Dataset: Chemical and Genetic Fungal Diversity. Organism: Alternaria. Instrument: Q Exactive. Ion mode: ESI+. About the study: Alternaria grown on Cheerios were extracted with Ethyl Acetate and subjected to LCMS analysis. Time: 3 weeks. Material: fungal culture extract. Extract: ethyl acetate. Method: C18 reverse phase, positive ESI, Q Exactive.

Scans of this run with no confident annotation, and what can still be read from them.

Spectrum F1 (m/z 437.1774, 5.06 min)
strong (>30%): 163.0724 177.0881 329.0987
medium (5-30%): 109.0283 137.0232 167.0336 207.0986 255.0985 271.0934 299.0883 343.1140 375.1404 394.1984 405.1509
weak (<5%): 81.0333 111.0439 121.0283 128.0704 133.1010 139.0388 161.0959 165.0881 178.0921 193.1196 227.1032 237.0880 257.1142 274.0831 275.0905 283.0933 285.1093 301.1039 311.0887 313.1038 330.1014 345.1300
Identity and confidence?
Precursor loses CH4O to 405.1509. Low-mass fragments fit 109.0283 C6H5O2+.

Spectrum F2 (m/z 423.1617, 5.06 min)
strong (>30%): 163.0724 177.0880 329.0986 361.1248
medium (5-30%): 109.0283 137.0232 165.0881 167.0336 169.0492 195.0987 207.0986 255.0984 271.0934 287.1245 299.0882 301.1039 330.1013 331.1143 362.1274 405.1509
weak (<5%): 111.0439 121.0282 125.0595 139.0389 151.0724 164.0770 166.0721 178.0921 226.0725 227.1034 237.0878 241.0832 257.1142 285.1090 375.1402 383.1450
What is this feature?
Low-mass fragments fit 169.0492 C8H9O4+, 109.0283 C6H5O2+. Candidate ion formulas, none certain: C19H28NaO9+ (score 0.49, explains 89%).

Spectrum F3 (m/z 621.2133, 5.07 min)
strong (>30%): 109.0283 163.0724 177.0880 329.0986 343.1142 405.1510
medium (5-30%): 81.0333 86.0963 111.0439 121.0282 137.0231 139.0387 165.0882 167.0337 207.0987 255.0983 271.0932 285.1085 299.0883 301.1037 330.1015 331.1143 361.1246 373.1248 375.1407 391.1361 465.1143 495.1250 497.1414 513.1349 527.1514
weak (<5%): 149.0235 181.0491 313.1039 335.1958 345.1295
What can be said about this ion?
Low-mass fragments fit 139.0387 C7H7O3+, 111.0439 C6H7O2+, 109.0283 C6H5O2+, 86.0963 C5H12N+, 81.0333 C5H5O+. Candidate ion formulas, none certain: C28H38NaO14+ (score 0.09, explains 96%).

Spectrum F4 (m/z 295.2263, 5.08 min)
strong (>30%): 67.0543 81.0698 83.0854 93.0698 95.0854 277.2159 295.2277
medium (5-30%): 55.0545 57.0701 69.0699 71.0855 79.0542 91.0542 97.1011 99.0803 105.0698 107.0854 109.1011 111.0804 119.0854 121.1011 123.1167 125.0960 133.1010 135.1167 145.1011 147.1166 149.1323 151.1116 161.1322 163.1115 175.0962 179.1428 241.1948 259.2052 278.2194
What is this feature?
Ion C18H31O3+, likely [M+H]+ of C18H30O3; structure open. Class: Fatty Acyls.
Peaks: 55.0545 C4H7+ | 57.0701 C4H9+ | 67.0543 C5H7+ | 69.0699 C5H9+ | 71.0855 C5H11+ | 79.0542 C6H7+ | 81.0698 C6H9+ | 83.0854 C6H11+ | 91.0542 C7H7+ | 93.0698 C7H9+ | 95.0854 C7H11+ | 97.1011 C7H13+ | 99.0803 C6H11O+ | 105.0698 C8H9+ | 107.0854 C8H11+ | 109.1011 C8H13+ | 111.0804 C7H11O+ | 119.0854 C9H11+ | 121.1011 C9H13+ | 123.1167 C9H15+ | 125.0960 C8H13O+ | 133.1010 C10H13+ | 135.1167 C10H15+ | 145.1011 C11H13+ | 147.1166 C11H15+ | 149.1323 C11H17+ | 151.1116 C10H15O+ | 161.1322 C12H17+ | 163.1115 C11H15O+ | 179.1428 C12H19O+ | 241.1948 C18H25+ loss of 3 H2O | 259.2052 C18H27O+ loss of 2 H2O | 277.2159 C18H29O2+ loss of H2O | 295.2277 C18H31O3+ precursor

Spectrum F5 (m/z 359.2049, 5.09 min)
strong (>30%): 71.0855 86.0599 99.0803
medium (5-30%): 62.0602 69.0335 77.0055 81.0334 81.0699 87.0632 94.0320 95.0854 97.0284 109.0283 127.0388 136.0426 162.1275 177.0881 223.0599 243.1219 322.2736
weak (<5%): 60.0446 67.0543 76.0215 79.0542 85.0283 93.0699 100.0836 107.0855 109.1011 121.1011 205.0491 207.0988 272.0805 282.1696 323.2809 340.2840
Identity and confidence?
Tentative composition C18H31O7+. A better scan would help confirm this. Some main peaks are unassigned, so the spectrum may be mixed.

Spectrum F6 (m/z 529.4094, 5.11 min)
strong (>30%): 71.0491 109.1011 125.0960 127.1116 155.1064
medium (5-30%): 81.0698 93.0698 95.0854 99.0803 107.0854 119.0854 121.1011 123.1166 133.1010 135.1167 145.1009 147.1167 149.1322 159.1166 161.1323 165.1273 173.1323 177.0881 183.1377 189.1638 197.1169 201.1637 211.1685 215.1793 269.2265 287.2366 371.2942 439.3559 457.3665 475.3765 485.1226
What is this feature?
Ion C30H57O7+, likely [M+H]+ of C30H56O7; structure open. Class: Prenol lipids.
Peaks: 71.0491 C4H7O+ | 81.0698 C6H9+ | 93.0698 C7H9+ | 95.0854 C7H11+ | 99.0803 C6H11O+ | 107.0854 C8H11+ | 109.1011 C8H13+ | 119.0854 C9H11+ | 121.1011 C9H13+ | 123.1166 C9H15+ | 125.0960 C8H13O+ | 127.1116 C8H15O+ | 133.1010 C10H13+ | 135.1167 C10H15+ | 145.1009 C11H13+ | 147.1167 C11H15+ | 149.1322 C11H17+ | 155.1064 C9H15O2+ | 159.1166 C12H15+ | 161.1323 C12H17+ | 165.1273 C11H17O+ | 173.1323 C13H17+ | 183.1377 C11H19O2+ | 189.1638 C14H21+ | 197.1169 C11H17O3+ | 201.1637 C15H21+ | 211.1685 C13H23O2+ | 215.1793 C16H23+ | 269.2265 C20H29+ | 287.2366 C20H31O+ | 439.3559 C30H47O2+ loss of H10O5 | 457.3665 C30H49O3+ loss of H8O4 | 475.3765 C30H51O4+ loss of 3 H2O

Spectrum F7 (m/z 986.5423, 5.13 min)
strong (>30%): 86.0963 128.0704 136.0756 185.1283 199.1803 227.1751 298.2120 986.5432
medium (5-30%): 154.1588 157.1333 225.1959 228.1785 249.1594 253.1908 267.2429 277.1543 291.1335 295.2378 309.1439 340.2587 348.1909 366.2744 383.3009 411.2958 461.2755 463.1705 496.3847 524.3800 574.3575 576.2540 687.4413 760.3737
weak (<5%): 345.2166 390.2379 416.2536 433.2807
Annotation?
Low-mass fragments fit 157.1333 C8H17N2O+, 154.1588 C10H20N+, 136.0756 C8H10NO+, 128.0704 C6H10NO2+, 86.0963 C5H12N+. Possible markers: 136.0756 (tyrosine immonium), 86.0963 (leucine or isoleucine immonium).

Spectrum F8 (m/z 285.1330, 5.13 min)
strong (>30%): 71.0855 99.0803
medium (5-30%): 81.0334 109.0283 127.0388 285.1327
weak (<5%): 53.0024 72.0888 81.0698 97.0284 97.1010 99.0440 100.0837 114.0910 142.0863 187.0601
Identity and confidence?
Tentative composition C14H21O6+.
Ranked candidates for C14H20O6 [M+H]+: CC(=O)OC1COC2C1OC1OC3(CCCCC3)OC12 (0.13) | something else (0.87)
Peaks: 71.0855 C5H11+ | 81.0334 C5H5O+ | 99.0803 C6H11O+ | 109.0283 C6H5O2+ | 127.0388 C6H7O3+ | 285.1327 C14H21O6+ precursor

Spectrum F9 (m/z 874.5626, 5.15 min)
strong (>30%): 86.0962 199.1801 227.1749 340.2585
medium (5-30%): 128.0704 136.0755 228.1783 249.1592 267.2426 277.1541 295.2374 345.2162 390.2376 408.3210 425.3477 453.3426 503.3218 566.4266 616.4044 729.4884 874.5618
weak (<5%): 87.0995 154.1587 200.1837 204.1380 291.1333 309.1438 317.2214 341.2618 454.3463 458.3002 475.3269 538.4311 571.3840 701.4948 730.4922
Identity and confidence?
Tentative composition C45H76N7O10+.
Peaks: 86.0962 C5H12N+ | 128.0704 C6H10NO2+ | 136.0755 C8H10NO+ | 154.1587 C10H20N+ | 199.1801 C11H23N2O+ | 227.1749 C12H23N2O2+ | 249.1592 C14H21N2O2+ | 267.2426 C16H31N2O+ | 277.1541 C15H21N2O3+ | 295.2374 C17H31N2O2+ | 317.2214 C19H29N2O2+ | 340.2585 C18H34N3O3+ | 345.2162 C20H29N2O3+ | 390.2376 C21H32N3O4+ | 408.3210 C23H42N3O3+ | 425.3477 C23H45N4O3+ | 729.4884 C39H65N6O7+ | 874.5618 C45H76N7O10+ precursor

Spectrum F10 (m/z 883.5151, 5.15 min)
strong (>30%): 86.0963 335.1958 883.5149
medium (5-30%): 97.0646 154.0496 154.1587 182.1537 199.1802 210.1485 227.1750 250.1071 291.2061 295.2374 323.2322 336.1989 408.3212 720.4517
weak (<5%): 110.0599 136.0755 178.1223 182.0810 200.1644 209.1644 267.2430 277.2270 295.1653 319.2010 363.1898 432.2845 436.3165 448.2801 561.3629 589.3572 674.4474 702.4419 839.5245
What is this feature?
Low-mass fragments fit 154.1587 C10H20N+, 154.0496 C7H8NO3+, 97.0646 C6H9O+, 86.0963 C5H12N+. Possible markers: 86.0963 (leucine or isoleucine immonium).

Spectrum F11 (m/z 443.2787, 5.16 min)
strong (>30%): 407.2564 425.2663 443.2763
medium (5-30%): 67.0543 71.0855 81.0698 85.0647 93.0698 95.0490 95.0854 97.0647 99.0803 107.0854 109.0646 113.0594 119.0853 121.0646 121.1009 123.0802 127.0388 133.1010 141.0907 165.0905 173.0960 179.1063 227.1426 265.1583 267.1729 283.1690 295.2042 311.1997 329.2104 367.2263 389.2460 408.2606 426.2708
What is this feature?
Ion C27H39O5+, likely [M+H]+ of C27H38O5; structure open.
Ranked candidates for C27H38O5 [M+H]+: CC1CCC2(OC1)OC1CC3C4CC=C5CC(=O)CCC5(C)C4CC(=O)C3(C)C1(O)C2C (0.13) | something else (0.87)
Peaks: 67.0543 C5H7+ | 71.0855 C5H11+ | 81.0698 C6H9+ | 85.0647 C5H9O+ | 93.0698 C7H9+ | 95.0490 C6H7O+ | 95.0854 C7H11+ | 97.0647 C6H9O+ | 99.0803 C6H11O+ | 107.0854 C8H11+ | 109.0646 C7H9O+ | 113.0594 C6H9O2+ | 119.0853 C9H11+ | 121.0646 C8H9O+ | 121.1009 C9H13+ | 123.0802 C8H11O+ | 127.0388 C6H7O3+ | 133.1010 C10H13+ | 141.0907 C8H13O2+ | 165.0905 C10H13O2+ | 173.0960 C12H13O+ | 179.1063 C11H15O2+ | 227.1426 C16H19O+ | 265.1583 C19H21O+ | 283.1690 C19H23O2+ | 311.1997 C21H27O2+ | 329.2104 C21H29O3+ | 367.2263 C24H31O3+ loss of C3H8O2 | 389.2460 C27H33O2+ loss of 3 H2O | 407.2564 C27H35O3+ loss of 2 H2O | 443.2763 C27H39O5+ precursor

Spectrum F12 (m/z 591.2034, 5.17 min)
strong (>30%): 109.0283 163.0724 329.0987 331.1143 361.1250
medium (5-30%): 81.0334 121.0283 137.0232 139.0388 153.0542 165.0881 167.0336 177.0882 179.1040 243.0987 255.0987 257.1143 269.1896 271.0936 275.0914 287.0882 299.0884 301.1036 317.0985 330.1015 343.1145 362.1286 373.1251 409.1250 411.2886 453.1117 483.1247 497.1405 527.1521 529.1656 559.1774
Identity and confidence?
Precursor loses CH4O to 559.1774. Low-mass fragments fit 153.0542 C8H9O3+, 139.0388 C7H7O3+, 109.0283 C6H5O2+, 81.0334 C5H5O+.

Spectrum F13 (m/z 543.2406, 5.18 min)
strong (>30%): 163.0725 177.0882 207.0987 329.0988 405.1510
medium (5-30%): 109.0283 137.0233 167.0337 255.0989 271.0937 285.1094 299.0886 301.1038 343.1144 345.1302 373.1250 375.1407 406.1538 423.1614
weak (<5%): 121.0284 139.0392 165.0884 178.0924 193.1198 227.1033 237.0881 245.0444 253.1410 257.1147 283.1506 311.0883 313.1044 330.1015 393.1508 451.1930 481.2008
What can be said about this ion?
Low-mass fragments fit 109.0283 C6H5O2+.

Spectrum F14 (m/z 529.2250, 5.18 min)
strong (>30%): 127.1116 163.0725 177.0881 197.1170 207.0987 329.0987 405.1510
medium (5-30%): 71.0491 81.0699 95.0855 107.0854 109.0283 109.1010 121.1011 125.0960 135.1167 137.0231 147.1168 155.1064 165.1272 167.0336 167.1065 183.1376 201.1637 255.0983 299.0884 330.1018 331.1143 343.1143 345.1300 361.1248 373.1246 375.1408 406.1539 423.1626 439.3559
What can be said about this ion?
Low-mass fragments fit 167.1065 C10H15O2+, 165.1272 C11H17O+, 155.1064 C9H15O2+, 147.1168 C11H15+, 135.1167 C10H15+, 127.1116 C8H15O+, 125.0960 C8H13O+, 121.1011 C9H13+, 109.1010 C8H13+, 109.0283 C6H5O2+, 107.0854 C8H11+, 95.0855 C7H11+, 81.0699 C6H9+, 71.0491 C4H7O+.

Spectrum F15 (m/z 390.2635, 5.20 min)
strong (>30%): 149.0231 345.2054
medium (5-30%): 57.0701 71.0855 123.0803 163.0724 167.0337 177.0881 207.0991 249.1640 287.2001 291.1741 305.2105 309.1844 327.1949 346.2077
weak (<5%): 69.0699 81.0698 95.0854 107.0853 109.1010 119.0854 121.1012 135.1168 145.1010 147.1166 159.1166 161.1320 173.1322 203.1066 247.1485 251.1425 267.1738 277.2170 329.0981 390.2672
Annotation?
Ion C23H36NO4+, likely [M+NH4]+ of C23H32O4; structure open.
Peaks: 57.0701 C4H9+ | 71.0855 C5H11+ | 81.0698 C6H9+ | 95.0854 C7H11+ | 107.0853 C8H11+ | 109.1010 C8H13+ | 123.0803 C8H11O+ | 149.0231 C8H5O3+ | 167.0337 C8H7O4+ | 287.2001 C19H27O2+ | 291.1741 C21H23O+ loss of C2H13NO3 | 305.2105 C19H29O3+ loss of C4H7NO | 309.1844 C21H25O2+ loss of C2H11NO2 | 327.1949 C21H27O3+ loss of C2H9NO | 345.2054 C21H29O4+ loss of C2H7N | 390.2672 C23H36NO4+ precursor

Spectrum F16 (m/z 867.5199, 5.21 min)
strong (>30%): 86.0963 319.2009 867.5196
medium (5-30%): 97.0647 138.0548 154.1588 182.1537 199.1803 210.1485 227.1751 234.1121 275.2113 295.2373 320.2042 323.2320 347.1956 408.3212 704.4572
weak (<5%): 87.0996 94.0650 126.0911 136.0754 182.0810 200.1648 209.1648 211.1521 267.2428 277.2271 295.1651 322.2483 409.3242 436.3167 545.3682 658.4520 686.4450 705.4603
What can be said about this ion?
Low-mass fragments fit 154.1588 C10H20N+, 138.0548 C7H8NO2+, 97.0647 C6H9O+, 86.0963 C5H12N+. Possible markers: 86.0963 (leucine or isoleucine immonium).
